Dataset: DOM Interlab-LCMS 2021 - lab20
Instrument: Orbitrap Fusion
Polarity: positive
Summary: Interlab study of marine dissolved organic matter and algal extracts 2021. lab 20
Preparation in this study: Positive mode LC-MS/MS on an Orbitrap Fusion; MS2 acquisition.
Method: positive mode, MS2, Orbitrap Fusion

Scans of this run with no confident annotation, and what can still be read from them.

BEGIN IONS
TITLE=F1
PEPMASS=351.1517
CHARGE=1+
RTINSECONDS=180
351.1518 100 C17H23N2O6+ precursor
334.1241 5 C17H20NO6+ (loss of NH3)
333.1782 4
333.1434 18
333.1038 5
319.1254 27 C16H19N2O5+ (loss of CH4O)
319.0893 5
310.1243 5 C15H20NO6+ (loss of C2H3N)
307.1618 3 C16H23N2O4+ (loss of CO2)
306.1302 3 C16H20NO5+ (loss of CH3NO)
305.1468 3 C16H21N2O4+ (loss of CH2O2)
301.1160 10
291.1319 9
287.1244 4
277.1154 6 C14H17N2O4+ (loss of C3H6O2)
274.1035 3 C15H16NO4+ (loss of C2H7NO2)
273.1223 6
273.1083 3 C16H17O4+ (loss of CH6N2O2)
259.1060 3
255.0978 3 C16H15O3+ (loss of CH8N2O3)
231.0986 3 C14H15O3+
227.1042 3 C15H15O2+
END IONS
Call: Ion formula C17H23N2O6+; adduct and structure open. This scan alone may not settle the call.

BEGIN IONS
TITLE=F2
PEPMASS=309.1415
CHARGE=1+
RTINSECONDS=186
309.1419 100 C15H21N2O5+ precursor
292.1144 41 C15H18NO5+ (loss of NH3)
291.1665 11
291.1317 19
277.1512 14
277.1142 28 C14H17N2O4+ (loss of CH4O)
277.0802 100
264.1203 7 C14H18NO4+ (loss of CH3NO)
249.1203 18 C13H17N2O3+ (loss of C2H4O2)
246.1095 38 C14H16NO3+ (loss of CH5NO2)
245.1257 7 C14H17N2O2+ (loss of CH2O2 + H2O)
245.0546 19
235.1049 11 C12H15N2O3+ (loss of C3H6O2)
231.1103 8 C13H15N2O2+ (loss of C2H6O3)
231.0985 10 C14H15O3+ (loss of CH6N2O2)
218.1149 20 C13H16NO2+ (loss of C2H5NO3)
213.0285 31
203.1041 8 C13H15O2+
166.0843 37 C9H12NO2+
147.1152 8 C11H15+
144.0638 10 C6H10NO3+
120.0794 57 C8H10N+
END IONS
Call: Ion C15H21N2O5+, likely [M+H]+ of C15H20N2O5; structure open.

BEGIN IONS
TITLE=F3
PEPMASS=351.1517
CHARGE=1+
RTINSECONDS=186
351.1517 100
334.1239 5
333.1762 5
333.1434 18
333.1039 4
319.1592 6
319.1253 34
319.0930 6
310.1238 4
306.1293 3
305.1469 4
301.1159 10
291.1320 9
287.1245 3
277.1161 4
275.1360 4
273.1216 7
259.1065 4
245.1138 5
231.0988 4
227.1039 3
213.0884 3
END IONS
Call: Ion formula C17H23N2O6+; adduct and structure open. This scan alone may not settle the call.

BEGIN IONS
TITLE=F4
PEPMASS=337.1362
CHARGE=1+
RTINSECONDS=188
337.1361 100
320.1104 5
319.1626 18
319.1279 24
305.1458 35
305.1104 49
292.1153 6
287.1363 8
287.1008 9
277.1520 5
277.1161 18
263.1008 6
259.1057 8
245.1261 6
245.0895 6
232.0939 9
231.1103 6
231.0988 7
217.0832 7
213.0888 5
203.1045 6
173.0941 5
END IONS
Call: Ion formula C16H21N2O6+; adduct and structure open.

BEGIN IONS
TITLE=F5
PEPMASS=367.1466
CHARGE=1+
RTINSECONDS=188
367.1469 100 C17H23N2O7+ precursor
350.1185 12 C17H20NO7+ (loss of NH3)
349.1743 20
349.1356 36 C17H21N2O6+ (loss of H2O)
335.1551 22
335.1205 72 C16H19N2O6+ (loss of CH4O)
331.1154 10
321.1428 8
318.0932 7 C16H16NO6+ (loss of CH7NO)
317.1119 22
307.1275 20
303.1197 10
289.1179 13
285.1077 8
275.1009 11
271.0924 9 C16H15O4+ (loss of CH8N2O3)
261.1073 8
257.1131 8
247.0921 8
243.0982 11 C15H15O3+
215.1039 9 C14H15O2+
201.0888 9 C13H13O2+
END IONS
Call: Ion formula probably C17H23N2O7+.

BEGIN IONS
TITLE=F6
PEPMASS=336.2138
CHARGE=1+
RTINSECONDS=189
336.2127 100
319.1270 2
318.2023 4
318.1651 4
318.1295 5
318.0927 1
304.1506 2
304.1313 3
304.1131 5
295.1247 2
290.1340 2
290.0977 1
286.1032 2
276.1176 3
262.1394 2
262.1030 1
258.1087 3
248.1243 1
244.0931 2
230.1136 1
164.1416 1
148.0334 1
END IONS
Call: Ion formula probably C19H30NO4+.

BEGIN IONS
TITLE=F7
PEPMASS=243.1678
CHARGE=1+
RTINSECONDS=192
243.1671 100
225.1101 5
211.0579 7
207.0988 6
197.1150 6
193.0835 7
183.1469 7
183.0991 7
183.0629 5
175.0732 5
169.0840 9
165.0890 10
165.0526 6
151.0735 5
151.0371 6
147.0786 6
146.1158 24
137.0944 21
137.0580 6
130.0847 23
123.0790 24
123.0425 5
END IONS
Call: Candidate ion formulas, none certain: C12H23N2O3+, score 0.27. Neutral losses: C2H4O2 to 183.1469. Small ions: 169.0840 C9H13O3+, 146.1158 C7H16NO2+, 137.0944 C9H13O+, 130.0847 C6H12NO2+, 123.0790 C8H11O+.

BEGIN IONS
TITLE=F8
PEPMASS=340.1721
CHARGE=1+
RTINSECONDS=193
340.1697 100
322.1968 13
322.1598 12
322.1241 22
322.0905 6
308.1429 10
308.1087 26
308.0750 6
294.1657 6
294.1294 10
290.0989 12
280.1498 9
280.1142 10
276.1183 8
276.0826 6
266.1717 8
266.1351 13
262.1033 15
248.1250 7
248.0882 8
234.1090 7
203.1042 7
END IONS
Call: Ion formula C17H26NO6+; adduct and structure open. This scan alone may not settle the call.

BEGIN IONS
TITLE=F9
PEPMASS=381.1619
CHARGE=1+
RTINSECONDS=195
381.1617 100 C18H25N2O7+ precursor
364.1344 8 C18H22NO7+ (loss of NH3)
363.1892 7
363.1506 25 C18H23N2O6+ (loss of H2O)
363.1131 9
349.1354 40 C17H21N2O6+ (loss of CH4O)
349.0987 14
345.1306 8
340.1342 7 C16H22NO7+ (loss of C2H3N)
331.1245 12 C17H19N2O5+ (loss of CH6O2)
321.1427 11
317.1347 8
307.1277 7
303.1312 9 C16H19N2O4+ (loss of C2H6O3)
289.1151 8 C15H17N2O4+ (loss of C3H8O3)
285.1073 8
257.1130 9
257.0774 6 C15H13O4+
243.0974 6
229.0833 7 C14H13O3+
215.1042 6 C14H15O2+
201.0886 6 C13H13O2+
END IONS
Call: Ion C18H25N2O7+, likely [M+H]+ of C18H24N2O7; structure open. This scan alone may not settle the call.

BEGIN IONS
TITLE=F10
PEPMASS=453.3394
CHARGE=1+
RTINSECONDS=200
453.3385 100 C24H45N4O4+ precursor
435.3283 50 C24H43N4O3+ (loss of H2O)
340.2557 4 C18H34N3O3+
339.2717 2 C18H35N4O2+
322.2453 21 C18H32N3O2+
228.1568 4 C12H22NO3+
227.1728 2 C12H23N2O2+
226.1888 4 C12H24N3O+
209.1624 12 C12H21N2O+
END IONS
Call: Tentatively O=C1CCCCCNC(=O)CCCCCNC(=O)CCCCCNC(=O)CCCCCN1 (C24H44N4O4, [M+H]+).
Chance of each structure for C24H44N4O4 [M+H]+: O=C1CCCCCNC(=O)CCCCCNC(=O)CCCCCNC(=O)CCCCCN1, p=64%; something else, p=36%

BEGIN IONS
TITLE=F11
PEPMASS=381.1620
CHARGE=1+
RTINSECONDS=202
381.1620 100 C18H25N2O7+ precursor
364.1360 12
363.1507 28 C18H23N2O6+ (loss of H2O)
363.1117 8
363.1062 8
349.1358 33 C17H21N2O6+ (loss of CH4O)
349.0996 7
346.1237 8 C18H20NO6+ (loss of H2O + NH3)
331.1251 9 C17H19N2O5+ (loss of CH6O2)
321.1434 10
317.1351 8
289.1183 8
285.1063 7
276.1194 9 C15H18NO4+
261.1216 7
258.1090 8 C15H16NO3+
257.1134 9 C16H17O3+
244.0936 12 C14H14NO3+
243.1101 12 C14H15N2O2+
243.0982 7 C15H15O3+
215.1041 7 C14H15O2+
156.0788 9 C11H10N+
END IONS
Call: Ion C18H25N2O7+, likely [M+H]+ of C18H24N2O7; structure open. This scan alone may not settle the call.

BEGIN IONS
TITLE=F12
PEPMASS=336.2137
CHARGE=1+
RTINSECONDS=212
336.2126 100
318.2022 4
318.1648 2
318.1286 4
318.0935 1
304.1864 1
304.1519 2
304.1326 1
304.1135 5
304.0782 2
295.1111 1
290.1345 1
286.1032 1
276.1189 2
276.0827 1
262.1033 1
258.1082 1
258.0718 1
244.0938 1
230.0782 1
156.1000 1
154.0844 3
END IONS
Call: Ion formula probably C19H30NO4+. This scan alone may not settle the call.

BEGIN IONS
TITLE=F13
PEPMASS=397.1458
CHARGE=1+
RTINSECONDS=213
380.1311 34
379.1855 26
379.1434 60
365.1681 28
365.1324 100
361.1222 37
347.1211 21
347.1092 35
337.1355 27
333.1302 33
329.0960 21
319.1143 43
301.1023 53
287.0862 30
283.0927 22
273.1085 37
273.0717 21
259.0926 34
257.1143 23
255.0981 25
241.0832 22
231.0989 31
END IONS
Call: Ion C19H25O9+, likely [M+H]+ of C19H24O9; structure open.

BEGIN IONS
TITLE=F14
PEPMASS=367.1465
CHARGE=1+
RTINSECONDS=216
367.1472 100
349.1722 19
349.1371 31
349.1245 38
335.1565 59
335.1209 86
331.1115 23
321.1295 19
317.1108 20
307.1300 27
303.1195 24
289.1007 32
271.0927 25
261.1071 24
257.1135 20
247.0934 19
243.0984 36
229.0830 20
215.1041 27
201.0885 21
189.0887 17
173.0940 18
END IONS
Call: Neutral losses: CH4O to 335.1209, C6H6 to 289.1007.

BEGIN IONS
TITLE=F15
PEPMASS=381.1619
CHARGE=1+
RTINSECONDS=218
381.1609 100 C18H25N2O7+ precursor
363.1893 14
363.1477 27
363.1431 29
363.1039 14
349.1723 26
349.1353 62 C17H21N2O6+ (loss of CH4O)
349.0987 12
345.1274 19
335.1064 13
331.1261 12
317.1348 16
303.1194 16 C17H19O5+ (loss of CH6N2O2)
285.1081 22 C17H17O4+ (loss of CH8N2O3)
275.0862 13
271.1292 12 C17H19O3+
271.0914 13
257.1137 19 C16H17O3+
243.0981 18 C15H15O3+
229.1196 13 C15H17O2+
215.1041 15 C14H15O2+
201.0888 14 C13H13O2+
END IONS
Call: Ion C18H25N2O7+, likely [M+H]+ of C18H24N2O7; structure open. This scan alone may not settle the call.

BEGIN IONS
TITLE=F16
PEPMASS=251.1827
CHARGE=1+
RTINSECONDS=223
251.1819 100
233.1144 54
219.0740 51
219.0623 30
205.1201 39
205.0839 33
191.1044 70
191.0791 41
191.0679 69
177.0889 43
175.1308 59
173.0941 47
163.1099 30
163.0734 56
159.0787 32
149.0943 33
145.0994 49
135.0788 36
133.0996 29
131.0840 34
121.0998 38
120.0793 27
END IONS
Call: Small ions: 133.0996 C10H13+, 121.0998 C9H13+.

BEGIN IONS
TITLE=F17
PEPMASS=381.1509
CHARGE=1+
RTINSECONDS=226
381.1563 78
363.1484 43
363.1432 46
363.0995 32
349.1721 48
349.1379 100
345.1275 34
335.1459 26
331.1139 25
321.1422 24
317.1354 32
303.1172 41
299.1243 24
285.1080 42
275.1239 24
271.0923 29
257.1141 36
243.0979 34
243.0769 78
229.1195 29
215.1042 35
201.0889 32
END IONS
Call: Ion C19H25O8+, likely [M+H]+ of C19H24O8; structure open.

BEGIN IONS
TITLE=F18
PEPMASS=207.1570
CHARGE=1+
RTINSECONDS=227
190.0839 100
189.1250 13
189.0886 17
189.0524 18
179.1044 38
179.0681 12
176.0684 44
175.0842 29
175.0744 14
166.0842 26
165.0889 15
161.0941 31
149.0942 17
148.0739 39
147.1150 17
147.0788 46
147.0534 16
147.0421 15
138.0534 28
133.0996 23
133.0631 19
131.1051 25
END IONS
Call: Ion formula probably C10H23O4+. The call may need more than this one scan. Much of the strong signal is not assigned to this ion.

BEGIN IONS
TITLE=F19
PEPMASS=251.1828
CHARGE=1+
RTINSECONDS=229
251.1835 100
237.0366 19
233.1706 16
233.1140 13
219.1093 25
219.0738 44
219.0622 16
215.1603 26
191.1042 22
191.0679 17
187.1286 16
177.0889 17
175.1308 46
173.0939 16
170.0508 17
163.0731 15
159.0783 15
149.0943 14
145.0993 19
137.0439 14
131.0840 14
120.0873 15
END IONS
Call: Ion formula probably C12H27O5+. The call may need more than this one scan.

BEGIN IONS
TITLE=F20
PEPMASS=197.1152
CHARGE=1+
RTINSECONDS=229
197.1149 68 C11H17O3+ precursor
179.1045 100 C11H15O2+ (loss of H2O)
161.0942 33 C11H13O+ (loss of 2 H2O)
151.1100 6 C10H15O+ (loss of CH2O2)
135.1153 17 C10H15+ (loss of CH2O3)
133.0997 42 C10H13+ (loss of CH2O2 + H2O)
END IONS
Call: Tentatively Loliolide, CC1(C)CC(O)CC2(C)OC(=O)C=C12 (C11H16O3, [M+H]+).
Chance of each structure for C11H16O3 [M+H]+: Loliolide, CC1(C)CC(O)CC2(C)OC(=O)C=C12, p=60%; 1-hydroxy-8-methyl-4-oxatricyclo[4.3.1.13,8]undecan-5-one, CC12CC3CC(O)(CC(C1)C(=O)O3)C2, p=5%; 4-hydroxy-4,8,8-trimethyl-9-oxabicyclo[4.2.1]non-1-en-3-one, CC1(C)CC2CC(C)(O)C(=O)C=C1O2, p=3%; something else, p=32%

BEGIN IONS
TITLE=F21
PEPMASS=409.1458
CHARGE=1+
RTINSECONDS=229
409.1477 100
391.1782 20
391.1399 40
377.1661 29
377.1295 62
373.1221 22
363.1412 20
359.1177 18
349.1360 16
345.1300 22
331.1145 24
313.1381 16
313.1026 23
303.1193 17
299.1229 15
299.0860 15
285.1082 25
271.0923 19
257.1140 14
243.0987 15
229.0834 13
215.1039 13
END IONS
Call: Neutral losses: CH2O2 to 363.1412, CH2O2 + H2O to 345.1300, C6H12O6 to 229.0834.

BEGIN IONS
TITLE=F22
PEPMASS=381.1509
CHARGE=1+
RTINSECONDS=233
381.1476 65 C19H25O8+ precursor
364.1348 32
363.1414 39
363.1006 27
349.1733 23
349.1359 100
345.1279 33
331.1142 26 C18H19O6+ (loss of CH6O2)
317.1350 25 C18H21O5+ (loss of CH2O2 + H2O)
303.1194 35 C17H19O5+ (loss of C2H6O3)
303.0819 26 C16H15O6+ (loss of C3H10O2)
285.1084 38 C17H17O4+ (loss of C2H8O4)
275.1240 22 C16H19O4+
275.0861 21
271.0920 24
257.1141 37 C16H17O3+
243.0986 37 C15H15O3+
231.0989 23 C14H15O3+
229.1194 22 C15H17O2+
229.0832 28 C14H13O3+
215.1041 29 C14H15O2+
201.0887 27 C13H13O2+
END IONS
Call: Ion C19H25O8+, likely [M+H]+ of C19H24O8; structure open.
